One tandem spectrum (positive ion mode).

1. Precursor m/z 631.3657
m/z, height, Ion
163.112, 6.7, C11H15O+
203.052, 35.7, C6H12NaO6+
253.045, 7.4, 
303.143, 6.7, C14H23O7+
310.826, 6.4, 
313.059, 8.8, 
323.253, 13.0, C18H36NaO3+
327.228, 25.3, 
328.232, 13.0, 
329.128, 6.9, 
329.230, 9.0, 
330.684, 6.9, 
331.236, 6.6, 
335.123, 11.7, 
346.279, 8.5, 
348.043, 6.6, 
350.302, 8.9, 
355.065, 7.1, 
355.213, 6.6, C19H31O6+
451.300, 68.1, C24H44NaO6+ (loss of C6H12O6)
451.376, 8.4, 
452.307, 13.6, 
469.311, 91.7, C24H46NaO7+ (loss of C6H10O5)
470.317, 31.1, 
506.264, 7.3, 
543.862, 7.0, 
614.398, 6.4, 
631.365, 100.0, precursor
Which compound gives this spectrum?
Ion formula probably C30H56NaO12+. Confidence 0.54. RT = 10.4 min.
Chance of each structure for C30H56O12 [M+Na]+: CCCCCCCCCCCCCCCCCC(=O)OCC1OC(OC2(CO)OC(CO)C(O)C2O)C(O)C(O)C1O (25%) | CCCCCCCCCCCCCCCCCC(=O)OC1C(O)C(CO)OC1(CO)OC1OC(CO)C(O)C(O)C1O (4%) | CCCCCCCCCCCCCCCCCC(=O)OCC1(OC2OC(CO)C(O)C(O)C2O)OC(CO)C(O)C1O (4%) | none of these (67%)

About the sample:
The study covers: Homo sapiens, Rattus norvegicus
Acquired on: maXis
Preparation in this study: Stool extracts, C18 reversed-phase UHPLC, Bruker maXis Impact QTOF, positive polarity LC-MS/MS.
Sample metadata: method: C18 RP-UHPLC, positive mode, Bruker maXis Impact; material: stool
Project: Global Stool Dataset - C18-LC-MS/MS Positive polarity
